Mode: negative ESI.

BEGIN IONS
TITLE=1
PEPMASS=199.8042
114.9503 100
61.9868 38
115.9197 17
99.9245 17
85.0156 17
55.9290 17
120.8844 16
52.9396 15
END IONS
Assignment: Likely inorganic or metal-containing ion. A better scan would help confirm this. Confidence 0.78. Eluted at 25 s. CE 60.

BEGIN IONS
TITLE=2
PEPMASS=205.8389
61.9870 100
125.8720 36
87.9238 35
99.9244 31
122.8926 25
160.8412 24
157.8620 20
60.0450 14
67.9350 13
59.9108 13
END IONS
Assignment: Likely inorganic or metal-containing ion. Confidence 0.80. Eluted at 27 s. CE 60.

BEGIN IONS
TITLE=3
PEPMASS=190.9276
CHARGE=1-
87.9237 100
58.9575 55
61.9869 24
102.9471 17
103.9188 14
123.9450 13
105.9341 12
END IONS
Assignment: Likely inorganic or metal-containing ion. Confidence 0.80. Eluted at 27 s. CE 60.

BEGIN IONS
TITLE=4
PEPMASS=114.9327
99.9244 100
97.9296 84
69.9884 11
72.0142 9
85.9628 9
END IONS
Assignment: Likely inorganic or metal-containing ion. Confidence 0.65. Eluted at 32 s. CE 60.

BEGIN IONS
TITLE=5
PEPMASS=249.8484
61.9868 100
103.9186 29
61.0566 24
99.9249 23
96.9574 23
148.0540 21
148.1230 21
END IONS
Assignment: Likely inorganic or metal-containing ion. A better scan would help confirm this. Confidence 0.78. Eluted at 34 s. CE 60.

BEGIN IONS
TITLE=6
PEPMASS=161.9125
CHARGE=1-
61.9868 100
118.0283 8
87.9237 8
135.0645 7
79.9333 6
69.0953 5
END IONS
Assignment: Likely inorganic or metal-containing ion. A better scan would help confirm this. Confidence 0.78. Eluted at 34 s. CE 60.

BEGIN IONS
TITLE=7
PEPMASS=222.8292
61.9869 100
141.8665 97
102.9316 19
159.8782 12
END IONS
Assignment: Likely inorganic or metal-containing ion. Confidence 0.80. Eluted at 36 s. CE 60.

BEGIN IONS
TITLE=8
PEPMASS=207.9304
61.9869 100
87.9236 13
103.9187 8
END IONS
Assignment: Likely inorganic or metal-containing ion. Confidence 0.80. The spectrum may be mixed. Eluted at 36 s. CE 60.

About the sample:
Source: Rattus norvegicus
Mass spectrometer: Thermo Q Exactive Orbitrap
This injection: dose: 0.315 g/kg body weight; treatment: Rhododendron molle extract; health: CCl4-induced liver fibrosis; material: feces; time: 2 weeks
Study: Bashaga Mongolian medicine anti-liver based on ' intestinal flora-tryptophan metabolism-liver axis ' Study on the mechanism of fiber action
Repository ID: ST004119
